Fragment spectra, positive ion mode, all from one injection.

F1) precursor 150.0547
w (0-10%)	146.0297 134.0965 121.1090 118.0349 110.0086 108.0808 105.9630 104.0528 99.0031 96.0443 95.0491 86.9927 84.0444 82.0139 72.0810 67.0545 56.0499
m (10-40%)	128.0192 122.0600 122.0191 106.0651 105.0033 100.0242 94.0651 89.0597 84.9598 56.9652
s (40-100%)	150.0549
The ion is C8H8NO2+. A better scan would help confirm this. It comes off at 37 s.

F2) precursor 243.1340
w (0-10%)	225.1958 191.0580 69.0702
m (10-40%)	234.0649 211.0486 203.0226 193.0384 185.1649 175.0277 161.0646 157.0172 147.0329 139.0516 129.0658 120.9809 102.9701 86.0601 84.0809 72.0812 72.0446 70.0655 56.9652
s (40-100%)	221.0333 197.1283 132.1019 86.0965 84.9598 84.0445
The ion is C11H19N2O4+. A better scan would help confirm this. It comes off at 41 s.

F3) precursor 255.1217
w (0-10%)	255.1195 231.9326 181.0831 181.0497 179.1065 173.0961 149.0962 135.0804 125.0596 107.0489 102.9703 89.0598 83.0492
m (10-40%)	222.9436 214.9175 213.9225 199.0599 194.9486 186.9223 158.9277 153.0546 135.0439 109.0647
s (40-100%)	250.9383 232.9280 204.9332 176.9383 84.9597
Neutral losses: C4H8 to 199.0599, C6H10O4 to 109.0647. Fragments with one fitting formula: 153.0546 C8H9O3+, 149.0962 C10H13O+, 135.0804 C9H11O+, 125.0596 C7H9O2+, 109.0647 C7H9O+, 107.0489 C7H7O+, 89.0598 C4H9O2+, 83.0492 C5H7O+. It comes off at 86 s.

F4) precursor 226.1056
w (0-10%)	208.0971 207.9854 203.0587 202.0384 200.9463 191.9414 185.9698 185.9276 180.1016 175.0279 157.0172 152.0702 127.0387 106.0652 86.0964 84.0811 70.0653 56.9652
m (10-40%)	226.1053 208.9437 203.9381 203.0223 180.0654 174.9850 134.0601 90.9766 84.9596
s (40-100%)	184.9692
Fragments with one fitting formula: 152.0702 C8H10NO2+, 106.0652 C7H8N+, 86.0964 C5H12N+, 84.0811 C5H10N+. It comes off at 85 s.

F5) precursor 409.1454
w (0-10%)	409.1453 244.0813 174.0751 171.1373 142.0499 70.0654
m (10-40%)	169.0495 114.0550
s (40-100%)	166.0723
Fragments with one fitting formula: 169.0495 C8H9O4+, 166.0723 C6H8N5O+, 114.0550 C5H8NO2+. It comes off at 45 s.

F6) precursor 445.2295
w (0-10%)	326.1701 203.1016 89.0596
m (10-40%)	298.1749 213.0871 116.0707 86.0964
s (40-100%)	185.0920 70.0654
Formula candidates: C19H33N4O8+ (score 0.16, explains 89%). Fragments with one fitting formula: 116.0707 C5H10NO2+, 89.0596 C4H9O2+, 86.0964 C5H12N+, 70.0654 C4H8N+. Often a marker: 70.0654 (proline immonium); isomers are possible. It comes off at 57 s.

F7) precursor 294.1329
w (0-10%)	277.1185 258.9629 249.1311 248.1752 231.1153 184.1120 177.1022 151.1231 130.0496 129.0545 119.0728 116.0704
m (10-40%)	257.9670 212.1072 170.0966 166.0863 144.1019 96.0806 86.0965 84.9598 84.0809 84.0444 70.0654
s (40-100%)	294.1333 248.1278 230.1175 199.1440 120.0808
Likely formula C15H19NO5 ([M+H]+, ion C15H20NO5+). Likely class: Carboxylic acids and derivatives. Estimated probability 0.93. It comes off at 68 s.
Annotated peaks: 294.1333 = C15H20NO5+ (precursor); 248.1278 = C14H18NO3+; 230.1175 = C14H16NO2+; 212.1072 = C14H14NO+; 184.1120 = C13H14N+; 170.0966 = C12H12N+; 166.0863 = C9H12NO2+; 144.1019 = C7H14NO2+; 130.0496 = C5H8NO3+; 129.0545 = C6H9O3+; 120.0808 = C8H10N+; 116.0704 = C5H10NO2+; 96.0806 = C6H10N+; 86.0965 = C5H12N+; 84.0809 = C5H10N+; 84.0444 = C4H6NO+; 70.0654 = C4H8N+
Structure candidates for C15H19NO5 [M+H]+, most likely first: 6-[(1-carboxy-2-phenylethyl)amino]-6-oxohexanoic acid, O=C(O)CCCCC(=O)NC(Cc1ccccc1)C(=O)O (in silico), p=0.09; CC(=O)C(CCC(=O)O)NC(Cc1ccccc1)C(=O)O (in silico), p=0.04; none of these, p=0.87

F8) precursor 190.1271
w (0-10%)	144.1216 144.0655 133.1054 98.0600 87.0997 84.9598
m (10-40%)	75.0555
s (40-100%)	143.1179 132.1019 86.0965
Likely formula C8H16N2O3 ([M+H]+, ion C8H17N2O3+). Likely class: Carboxylic acids and derivatives. What was isolated is the M+1 isotope of that ion. Estimated probability 0.85. It comes off at 38 s.

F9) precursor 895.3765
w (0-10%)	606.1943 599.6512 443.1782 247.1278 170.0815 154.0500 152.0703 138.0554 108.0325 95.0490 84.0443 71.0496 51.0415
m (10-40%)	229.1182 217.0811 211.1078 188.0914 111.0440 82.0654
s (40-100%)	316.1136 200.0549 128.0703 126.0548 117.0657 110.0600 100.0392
Fragments with one fitting formula: 170.0815 C8H12NO3+, 154.0500 C7H8NO3+, 152.0703 C8H10NO2+, 138.0554 C7H8NO2+, 128.0703 C6H10NO2+, 126.0548 C6H8NO2+, 117.0657 C4H9N2O2+, 111.0440 C6H7O2+, 110.0600 C6H8NO+, 100.0392 C4H6NO2+, 95.0490 C6H7O+, 84.0443 C4H6NO+, 82.0654 C5H8N+. It comes off at 45 s.

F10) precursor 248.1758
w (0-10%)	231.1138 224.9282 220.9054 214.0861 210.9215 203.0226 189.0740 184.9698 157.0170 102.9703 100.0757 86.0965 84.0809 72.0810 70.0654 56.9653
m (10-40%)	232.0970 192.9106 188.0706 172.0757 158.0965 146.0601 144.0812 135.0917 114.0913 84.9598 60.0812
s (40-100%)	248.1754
Fragments with one fitting formula: 158.0965 C11H12N+, 144.0812 C10H10N+, 135.0917 C8H11N2+, 114.0913 C6H12NO+, 100.0757 C5H10NO+, 86.0965 C5H12N+, 84.0809 C5H10N+, 72.0810 C4H10N+, 70.0654 C4H8N+, 60.0812 C3H10N+. Often a marker: 86.0965 (leucine or isoleucine immonium), 84.0809 (lysine or pipecolate immonium), 70.0654 (proline immonium); isomers are possible. It comes off at 65 s.

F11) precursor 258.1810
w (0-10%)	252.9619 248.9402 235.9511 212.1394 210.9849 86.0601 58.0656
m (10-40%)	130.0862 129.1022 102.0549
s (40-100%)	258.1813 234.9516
Best ion formula, uncertain: C12H24N3O3+. Another ion of the same compound would help confirm this. It comes off at 55 s.

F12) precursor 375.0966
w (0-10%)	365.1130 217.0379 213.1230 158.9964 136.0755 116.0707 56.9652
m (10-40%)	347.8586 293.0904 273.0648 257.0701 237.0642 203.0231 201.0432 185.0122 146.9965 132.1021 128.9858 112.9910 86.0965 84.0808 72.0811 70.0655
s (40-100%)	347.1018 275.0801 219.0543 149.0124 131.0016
Formula candidates: C13H19N4O7S+ (score 0.17, explains 87%). Neutral losses: CO to 347.1018. Fragments with one fitting formula: 136.0755 C8H10NO+, 132.1021 C6H14NO2+, 116.0707 C5H10NO2+, 86.0965 C5H12N+, 84.0808 C5H10N+, 72.0811 C4H10N+, 70.0655 C4H8N+. Often a marker: 86.0965 (leucine or isoleucine immonium), 70.0655 (proline immonium); isomers are possible. It comes off at 60 s.

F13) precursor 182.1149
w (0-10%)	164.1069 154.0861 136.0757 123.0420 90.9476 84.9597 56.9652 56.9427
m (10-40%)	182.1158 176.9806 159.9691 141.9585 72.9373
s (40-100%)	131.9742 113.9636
The ion is C8H17NNaO2+. Another ion of the same compound would help confirm this. Some main peaks are unassigned, so the spectrum may be mixed. It comes off at 49 s.

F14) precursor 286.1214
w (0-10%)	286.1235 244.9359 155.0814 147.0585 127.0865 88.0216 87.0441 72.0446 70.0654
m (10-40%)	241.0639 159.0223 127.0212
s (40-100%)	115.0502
Best ion formula, uncertain: C12H20N3O3S+. Estimated probability 0.52. It comes off at 58 s.
Annotated peaks: 286.1235 = C12H20N3O3S+ (precursor); 241.0639 = C10H13N2O3S+; 159.0223 = C5H7N2O2S+; 127.0865 = C6H11N2O+; 127.0212 = C6H7OS+; 115.0502 = C4H7N2O2+; 88.0216 = C3H6NS+; 87.0441 = C4H7O2+; 72.0446 = C3H6NO+; 70.0654 = C4H8N+

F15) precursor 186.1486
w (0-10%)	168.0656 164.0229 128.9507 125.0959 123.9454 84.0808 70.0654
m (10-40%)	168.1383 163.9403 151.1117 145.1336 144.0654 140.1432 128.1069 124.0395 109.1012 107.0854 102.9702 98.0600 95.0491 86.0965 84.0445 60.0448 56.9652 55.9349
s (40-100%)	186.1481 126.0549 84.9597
Likely formula C10H19NO2 ([M+H]+, ion C10H20NO2+). It comes off at 69 s.

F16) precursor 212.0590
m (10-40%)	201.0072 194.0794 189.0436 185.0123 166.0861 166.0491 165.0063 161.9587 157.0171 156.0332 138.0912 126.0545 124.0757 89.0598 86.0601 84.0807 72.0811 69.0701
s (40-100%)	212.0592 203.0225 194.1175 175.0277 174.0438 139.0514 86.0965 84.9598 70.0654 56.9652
Fragments with one fitting formula: 124.0757 C7H10NO+, 89.0598 C4H9O2+, 86.0965 C5H12N+, 86.0601 C4H8NO+, 84.0807 C5H10N+, 72.0811 C4H10N+, 70.0654 C4H8N+, 69.0701 C5H9+. Often a marker: 89.0598 (polyethylene glycol unit), 86.0965 (leucine or isoleucine immonium), 84.0807 (lysine or pipecolate immonium); isomers are possible. It comes off at 50 s.

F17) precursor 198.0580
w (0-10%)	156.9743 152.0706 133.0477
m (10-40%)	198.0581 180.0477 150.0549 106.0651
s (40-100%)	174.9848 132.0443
Best ion formula, uncertain: C9H12NO2S+. Estimated probability 0.60. It comes off at 44 s.
Annotated peaks: 198.0581 = C9H12NO2S+ (precursor); 180.0477 = C9H10NOS+; 152.0706 = C8H10NO2+; 150.0549 = C8H8NO2+; 132.0443 = C8H6NO+; 106.0651 = C7H8N+

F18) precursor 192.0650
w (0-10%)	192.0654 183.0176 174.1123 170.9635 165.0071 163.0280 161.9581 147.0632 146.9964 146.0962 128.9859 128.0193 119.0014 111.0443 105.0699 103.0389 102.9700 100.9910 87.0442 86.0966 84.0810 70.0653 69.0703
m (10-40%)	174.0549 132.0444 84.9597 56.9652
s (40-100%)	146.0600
Likely formula C10H9NO3 ([M+H]+, ion C10H10NO3+). Estimated probability 0.82. It comes off at 75 s.
Annotated peaks: 192.0654 = C10H10NO3+ (precursor); 174.0549 = C10H8NO2+; 146.0600 = C9H8NO+; 132.0444 = C8H6NO+; 111.0443 = C6H7O2+; 103.0389 = C4H7O3+

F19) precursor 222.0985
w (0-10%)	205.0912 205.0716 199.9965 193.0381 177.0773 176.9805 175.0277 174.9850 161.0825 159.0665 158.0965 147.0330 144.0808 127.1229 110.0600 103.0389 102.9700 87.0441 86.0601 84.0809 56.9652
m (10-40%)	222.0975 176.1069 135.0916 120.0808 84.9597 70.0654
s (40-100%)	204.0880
Likely formula C9H11N5O2 ([M+H]+, ion C9H12N5O2+). Estimated probability 0.76. It comes off at 37 s.
Annotated peaks: 222.0975 = C9H12N5O2+ (precursor); 205.0716 = C9H9N4O2+; 204.0880 = C9H10N5O+; 177.0773 = C8H9N4O+; 161.0825 = C8H9N4+; 135.0916 = C8H11N2+; 87.0441 = C4H7O2+; 86.0601 = C4H8NO+; 84.0809 = C5H10N+; 70.0654 = C4H8N+

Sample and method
Species: Homo sapiens
Acquired on: Q Exactive
Study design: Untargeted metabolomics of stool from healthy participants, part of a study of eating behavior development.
Clinical group: healthy
Method: C18 RP-UHPLC, Q Exactive, positive mode
Extract: ethanol-water (9:1)
Material: stool
Project: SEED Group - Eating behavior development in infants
Tags: Metabolomics
